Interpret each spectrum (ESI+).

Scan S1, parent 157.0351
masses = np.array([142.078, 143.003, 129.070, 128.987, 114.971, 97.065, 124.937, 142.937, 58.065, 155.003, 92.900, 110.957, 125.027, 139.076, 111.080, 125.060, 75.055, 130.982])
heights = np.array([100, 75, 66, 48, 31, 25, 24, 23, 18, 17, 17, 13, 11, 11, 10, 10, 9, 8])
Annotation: Ion formula probably C4H13O2S2+. Another ion of the same compound would help confirm this. It comes off at 1561 s.

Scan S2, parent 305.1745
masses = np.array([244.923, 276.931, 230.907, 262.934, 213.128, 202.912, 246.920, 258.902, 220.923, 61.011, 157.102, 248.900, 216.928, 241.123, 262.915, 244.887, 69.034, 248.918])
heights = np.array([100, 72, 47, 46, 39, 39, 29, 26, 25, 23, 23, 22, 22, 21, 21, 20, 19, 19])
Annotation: The ion is C18H25O4+. This scan alone may not settle the call. Some main peaks are unassigned, so the spectrum may be mixed. It comes off at 1562 s.

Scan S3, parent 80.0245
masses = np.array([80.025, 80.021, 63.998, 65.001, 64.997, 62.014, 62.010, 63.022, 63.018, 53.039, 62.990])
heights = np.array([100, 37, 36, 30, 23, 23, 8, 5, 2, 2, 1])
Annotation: The ion is C2H7OS+. What was isolated is the M+1 isotope of that ion. It comes off at 1563 s.

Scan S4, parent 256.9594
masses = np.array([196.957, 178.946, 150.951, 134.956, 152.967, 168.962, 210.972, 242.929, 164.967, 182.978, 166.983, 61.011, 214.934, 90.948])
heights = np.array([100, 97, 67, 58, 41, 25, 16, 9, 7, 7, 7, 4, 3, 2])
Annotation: Reads as inorganic or metal-containing ion. It comes off at 1563 s.

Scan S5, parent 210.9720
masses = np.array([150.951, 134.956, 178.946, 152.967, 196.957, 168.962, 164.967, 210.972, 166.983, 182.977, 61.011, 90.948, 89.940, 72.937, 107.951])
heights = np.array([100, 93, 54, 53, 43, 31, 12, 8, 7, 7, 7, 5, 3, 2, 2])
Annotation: Reads as inorganic or metal-containing ion. It comes off at 1564 s.

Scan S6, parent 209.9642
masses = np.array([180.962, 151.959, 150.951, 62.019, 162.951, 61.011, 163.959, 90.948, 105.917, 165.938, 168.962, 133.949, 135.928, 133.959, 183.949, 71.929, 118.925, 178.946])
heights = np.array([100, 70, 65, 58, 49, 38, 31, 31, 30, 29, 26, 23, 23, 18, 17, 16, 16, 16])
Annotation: Reads as inorganic or metal-containing ion. It comes off at 1564 s.

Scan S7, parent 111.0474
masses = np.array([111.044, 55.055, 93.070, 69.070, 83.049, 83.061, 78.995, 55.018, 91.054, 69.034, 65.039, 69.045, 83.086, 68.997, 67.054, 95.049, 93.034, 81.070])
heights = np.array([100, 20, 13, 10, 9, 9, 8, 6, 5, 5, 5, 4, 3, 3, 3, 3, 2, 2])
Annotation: Unassigned. It comes off at 1565 s.

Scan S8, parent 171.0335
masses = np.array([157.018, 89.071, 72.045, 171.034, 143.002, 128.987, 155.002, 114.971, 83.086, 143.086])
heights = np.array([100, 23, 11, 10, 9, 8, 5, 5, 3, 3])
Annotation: Likely calcium adduct ion: CaC7H10NNa+. It comes off at 1565 s.

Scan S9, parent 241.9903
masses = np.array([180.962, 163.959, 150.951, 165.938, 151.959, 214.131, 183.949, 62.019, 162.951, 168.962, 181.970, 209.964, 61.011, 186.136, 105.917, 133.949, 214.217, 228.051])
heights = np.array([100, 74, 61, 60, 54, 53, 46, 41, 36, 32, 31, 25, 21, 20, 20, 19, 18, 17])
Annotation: Reads as inorganic or metal-containing ion. It comes off at 1565 s.

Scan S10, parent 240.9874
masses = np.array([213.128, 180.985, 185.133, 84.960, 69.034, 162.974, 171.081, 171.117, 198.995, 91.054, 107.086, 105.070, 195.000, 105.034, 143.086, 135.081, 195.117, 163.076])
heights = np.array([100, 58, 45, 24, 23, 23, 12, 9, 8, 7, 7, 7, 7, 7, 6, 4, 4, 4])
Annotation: Unknown. It comes off at 1566 s.

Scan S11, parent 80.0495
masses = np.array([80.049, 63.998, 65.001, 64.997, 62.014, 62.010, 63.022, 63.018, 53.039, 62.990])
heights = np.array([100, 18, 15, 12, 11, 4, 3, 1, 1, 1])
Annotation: Ion formula probably C5H6N+. It comes off at 1566 s.

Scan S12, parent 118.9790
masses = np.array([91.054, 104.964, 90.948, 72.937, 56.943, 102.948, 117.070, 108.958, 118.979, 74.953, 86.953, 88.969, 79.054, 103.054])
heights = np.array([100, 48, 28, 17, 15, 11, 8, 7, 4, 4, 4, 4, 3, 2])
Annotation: Precursor loses C2H4 to 90.948, C2H6O to 72.937. It comes off at 1566 s.

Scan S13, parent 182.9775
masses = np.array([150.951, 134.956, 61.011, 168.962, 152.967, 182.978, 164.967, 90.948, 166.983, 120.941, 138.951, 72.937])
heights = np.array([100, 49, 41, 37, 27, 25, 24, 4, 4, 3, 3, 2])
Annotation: Reads as inorganic or metal-containing ion. It comes off at 1566 s.

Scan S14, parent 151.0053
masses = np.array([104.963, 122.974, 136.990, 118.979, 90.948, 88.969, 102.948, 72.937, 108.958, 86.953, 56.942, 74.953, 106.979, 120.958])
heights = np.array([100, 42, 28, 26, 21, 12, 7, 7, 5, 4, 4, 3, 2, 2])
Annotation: Reads as inorganic or metal-containing ion. It comes off at 1567 s.

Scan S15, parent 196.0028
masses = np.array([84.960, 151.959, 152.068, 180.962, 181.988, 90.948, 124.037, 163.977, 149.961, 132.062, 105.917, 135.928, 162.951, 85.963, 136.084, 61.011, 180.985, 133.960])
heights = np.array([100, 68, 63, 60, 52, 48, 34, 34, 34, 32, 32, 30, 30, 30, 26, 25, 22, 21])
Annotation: Reads as inorganic or metal-containing ion. It comes off at 1567 s.

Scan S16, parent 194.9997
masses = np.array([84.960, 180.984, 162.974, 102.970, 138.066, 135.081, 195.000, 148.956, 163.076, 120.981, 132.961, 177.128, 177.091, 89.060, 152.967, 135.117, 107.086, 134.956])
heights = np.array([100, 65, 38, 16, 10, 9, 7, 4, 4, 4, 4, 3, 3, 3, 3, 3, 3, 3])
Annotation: Reads as inorganic or metal-containing ion. It comes off at 1568 s.

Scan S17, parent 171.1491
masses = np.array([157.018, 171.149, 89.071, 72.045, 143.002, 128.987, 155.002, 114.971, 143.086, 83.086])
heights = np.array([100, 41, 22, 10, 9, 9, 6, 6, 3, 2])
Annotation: Ion formula probably C9H19N2O+. Some main peaks are unassigned, so the spectrum may be mixed. It comes off at 1568 s.

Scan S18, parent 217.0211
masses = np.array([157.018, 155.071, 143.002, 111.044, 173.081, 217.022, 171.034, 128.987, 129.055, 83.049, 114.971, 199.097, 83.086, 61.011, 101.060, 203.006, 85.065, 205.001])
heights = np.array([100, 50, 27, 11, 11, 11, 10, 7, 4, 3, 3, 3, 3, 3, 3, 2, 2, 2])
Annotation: No annotation. It comes off at 1568 s.

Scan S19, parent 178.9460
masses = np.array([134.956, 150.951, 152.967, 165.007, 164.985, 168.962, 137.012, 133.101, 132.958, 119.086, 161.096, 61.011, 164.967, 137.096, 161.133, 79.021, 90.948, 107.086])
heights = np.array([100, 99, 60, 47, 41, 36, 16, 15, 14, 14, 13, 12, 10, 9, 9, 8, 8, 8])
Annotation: Reads as inorganic or metal-containing ion. This scan alone may not settle the call. It comes off at 1569 s.

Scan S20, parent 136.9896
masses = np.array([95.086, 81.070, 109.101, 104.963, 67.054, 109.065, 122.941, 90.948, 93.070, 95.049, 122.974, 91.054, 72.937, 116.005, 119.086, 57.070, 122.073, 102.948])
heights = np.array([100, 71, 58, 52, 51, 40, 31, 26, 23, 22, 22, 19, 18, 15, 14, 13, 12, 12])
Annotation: Likely iron adduct ion: FeC2H9O3+. It comes off at 1570 s.

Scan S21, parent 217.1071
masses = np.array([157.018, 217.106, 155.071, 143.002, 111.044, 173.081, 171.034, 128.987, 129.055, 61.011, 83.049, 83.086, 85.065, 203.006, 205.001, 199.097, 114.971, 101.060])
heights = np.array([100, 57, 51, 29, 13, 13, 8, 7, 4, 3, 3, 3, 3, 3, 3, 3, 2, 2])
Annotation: The ion is C10H17O5+. This scan alone may not settle the call. It comes off at 1570 s.

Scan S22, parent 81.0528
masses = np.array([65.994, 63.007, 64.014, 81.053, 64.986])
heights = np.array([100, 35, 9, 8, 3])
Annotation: Ion formula probably C5H6N+. What was isolated is the M+1 isotope of that ion. It comes off at 1570 s.

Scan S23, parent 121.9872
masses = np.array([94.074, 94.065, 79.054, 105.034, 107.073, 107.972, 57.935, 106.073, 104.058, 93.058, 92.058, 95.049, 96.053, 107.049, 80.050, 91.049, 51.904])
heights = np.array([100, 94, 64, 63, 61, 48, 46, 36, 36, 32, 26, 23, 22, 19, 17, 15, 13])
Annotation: Not annotated. It comes off at 1570 s.

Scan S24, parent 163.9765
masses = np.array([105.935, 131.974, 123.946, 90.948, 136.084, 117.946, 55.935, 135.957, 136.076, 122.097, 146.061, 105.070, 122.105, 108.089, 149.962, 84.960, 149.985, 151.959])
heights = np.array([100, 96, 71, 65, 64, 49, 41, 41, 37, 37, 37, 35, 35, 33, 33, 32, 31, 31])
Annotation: Reads as inorganic or metal-containing ion. It comes off at 1571 s.

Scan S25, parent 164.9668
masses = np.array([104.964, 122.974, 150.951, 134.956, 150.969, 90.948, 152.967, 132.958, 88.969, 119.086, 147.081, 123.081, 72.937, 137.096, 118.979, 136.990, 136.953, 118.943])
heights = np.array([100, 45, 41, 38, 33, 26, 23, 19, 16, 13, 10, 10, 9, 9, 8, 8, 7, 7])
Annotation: Reads as inorganic or metal-containing ion. It comes off at 1571 s.

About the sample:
Instrument: Q Exactive HF
Material: river surface water
Method: LC-HRMS Q Exactive HF, positive mode
Setting: river, Luxembourg monitoring
Extract: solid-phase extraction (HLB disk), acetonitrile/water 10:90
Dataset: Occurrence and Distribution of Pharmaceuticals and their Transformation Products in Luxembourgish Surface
